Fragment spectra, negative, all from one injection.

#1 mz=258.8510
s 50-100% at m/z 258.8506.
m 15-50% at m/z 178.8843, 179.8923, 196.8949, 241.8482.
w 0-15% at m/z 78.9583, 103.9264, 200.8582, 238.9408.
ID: Likely inorganic or metal-containing ion.

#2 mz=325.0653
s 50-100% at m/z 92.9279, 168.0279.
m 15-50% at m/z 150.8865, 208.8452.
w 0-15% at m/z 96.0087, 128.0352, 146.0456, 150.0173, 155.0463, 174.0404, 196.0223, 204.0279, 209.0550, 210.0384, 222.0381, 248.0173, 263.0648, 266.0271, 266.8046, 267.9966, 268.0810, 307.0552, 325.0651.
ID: Tentative composition C11H14N2NaO8-. This ion alone may not settle the call. Much of the strong signal is not assigned to this ion.

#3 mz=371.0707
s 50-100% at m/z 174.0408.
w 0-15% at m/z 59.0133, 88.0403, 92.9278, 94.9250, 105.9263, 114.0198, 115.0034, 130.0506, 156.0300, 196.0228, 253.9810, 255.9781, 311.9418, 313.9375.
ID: No formula scored well. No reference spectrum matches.

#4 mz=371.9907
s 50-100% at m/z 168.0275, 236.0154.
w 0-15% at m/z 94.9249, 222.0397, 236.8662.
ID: Likely salt cluster ion: C8H10NO10Na4-.

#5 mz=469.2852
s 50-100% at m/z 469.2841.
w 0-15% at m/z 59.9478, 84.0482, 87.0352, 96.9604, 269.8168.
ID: Ion C22H45O8S-, likely [M-H]- of C22H46O8S; structure open. Class: Organic sulfuric acids and derivatives.
Candidates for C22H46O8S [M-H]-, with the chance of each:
  CCCCCCCCCCCCCCOCCOCCOCCOCCOS(=O)(=O)O: 28%
  CCCCCCCCCCOCCCOCCCOCCCOCCCOS(=O)(=O)O: 10%
  CCCCCCCCCCCCOCCOCCOCCOCC(CC)OS(=O)(=O)O: 8%
  1,1-bis(2-ethoxyethoxy)tetradecyl hydrogen sulfate, CCCCCCCCCCCCCC(OCCOCC)(OCCOCC)OS(=O)(=O)O: 7%
  not listed: 47%
Peaks:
  m/z 469.2841 C22H45O8S- (precursor)
  m/z 96.9604 HO4S-

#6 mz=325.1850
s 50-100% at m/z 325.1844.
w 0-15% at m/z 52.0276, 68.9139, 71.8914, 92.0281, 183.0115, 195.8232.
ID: Tentative composition C18H29O3S-.

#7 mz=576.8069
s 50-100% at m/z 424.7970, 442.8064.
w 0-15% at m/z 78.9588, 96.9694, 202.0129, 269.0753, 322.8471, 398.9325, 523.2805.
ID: Likely inorganic or metal-containing ion.

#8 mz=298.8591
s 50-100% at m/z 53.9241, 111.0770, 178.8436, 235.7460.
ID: Likely inorganic or metal-containing ion.

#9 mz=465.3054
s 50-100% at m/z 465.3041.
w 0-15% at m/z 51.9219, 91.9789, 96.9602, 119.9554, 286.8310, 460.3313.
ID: Tentatively cholesterol sulfate, CC(C)CCCC(C)C1CCC2C3CC=C4CC(OS(=O)(=O)O)CCC4(C)C3CCC12C or a related isomer (C27H46O4S, [M-H]-).

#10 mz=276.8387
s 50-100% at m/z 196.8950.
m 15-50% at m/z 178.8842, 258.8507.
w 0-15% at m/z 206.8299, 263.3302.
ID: Likely inorganic or metal-containing ion.

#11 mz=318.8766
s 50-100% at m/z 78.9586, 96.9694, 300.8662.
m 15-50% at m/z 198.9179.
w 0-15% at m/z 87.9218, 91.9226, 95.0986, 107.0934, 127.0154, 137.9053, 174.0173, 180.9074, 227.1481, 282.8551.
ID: Likely inorganic or metal-containing ion.

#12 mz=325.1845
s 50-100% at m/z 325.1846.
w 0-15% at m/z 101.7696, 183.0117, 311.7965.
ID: Tentative composition C18H29O3S-. A better scan would help confirm this.

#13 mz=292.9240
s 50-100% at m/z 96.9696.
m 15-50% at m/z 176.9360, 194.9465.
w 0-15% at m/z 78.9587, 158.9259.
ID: Likely inorganic or metal-containing ion.

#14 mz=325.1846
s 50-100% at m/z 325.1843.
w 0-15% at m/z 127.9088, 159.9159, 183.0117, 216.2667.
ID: Tentative composition C18H29O3S-.

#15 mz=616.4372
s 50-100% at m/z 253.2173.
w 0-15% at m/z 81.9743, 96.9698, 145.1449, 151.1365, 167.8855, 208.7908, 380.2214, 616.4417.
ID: Candidate ion formulas, none certain: C33H63NO7P- (69% of fragment height). The first would be C33H64NO7P as [M-H]-. If C33H63NO7P-: fragments: 380.2214 C17H35NO6P-, 253.2173 C16H29O2-. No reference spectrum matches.

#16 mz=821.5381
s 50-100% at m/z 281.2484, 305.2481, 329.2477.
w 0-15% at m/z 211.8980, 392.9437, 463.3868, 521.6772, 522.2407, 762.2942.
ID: Ion C46H78O10P-, likely [M-H]- of C46H79O10P; structure open.
Peaks:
  m/z 522.2407 C27H39O8P-•
  m/z 329.2477 C22H33O2-
  m/z 305.2481 C20H33O2-
  m/z 281.2484 C18H33O2-

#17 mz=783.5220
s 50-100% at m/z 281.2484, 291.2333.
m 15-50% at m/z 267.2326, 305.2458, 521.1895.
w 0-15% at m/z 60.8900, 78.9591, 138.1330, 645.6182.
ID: Ion C43H76O10P-, likely [M-H]- of C43H77O10P; structure open. Class: Glycerophospholipids.
Peaks:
  m/z 291.2333 C19H31O2-
  m/z 281.2484 C18H33O2-
  m/z 267.2326 C17H31O2-
  m/z 78.9591 O3P-

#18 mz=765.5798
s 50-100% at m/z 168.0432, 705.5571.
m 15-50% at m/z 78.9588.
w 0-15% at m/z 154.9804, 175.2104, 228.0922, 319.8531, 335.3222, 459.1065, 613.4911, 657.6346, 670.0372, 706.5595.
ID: Likely the lipid SM 34:0;O3 (C39H81N2O7P, [M+HCOO]-).
Peaks:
  m/z 705.5571 C38H78N2O7P- (C2H4O2 lost)
  m/z 613.4911 C31H70N2O7P- (C9H12O2 lost)
  m/z 168.0432 C4H11NO4P-
  m/z 78.9588 O3P-

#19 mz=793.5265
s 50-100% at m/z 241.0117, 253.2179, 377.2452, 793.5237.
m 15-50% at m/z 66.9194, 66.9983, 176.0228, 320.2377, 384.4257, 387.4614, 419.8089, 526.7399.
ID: Likely the lipid PI O-32:1 (C41H79O12P, [M-H]-).

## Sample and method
Organism: Homo sapiens
MS platform: Thermo Q Exactive Orbitrap
This injection: extract: butanol-methanol (1:1); material: LNCaP AI cells; method: negative polarity, reversed-phase C18; strain: LNCaP AI; chromatography: Reversed phase; Acquity CSH C18 (100 x 2.1mm, 1.7um)
Study: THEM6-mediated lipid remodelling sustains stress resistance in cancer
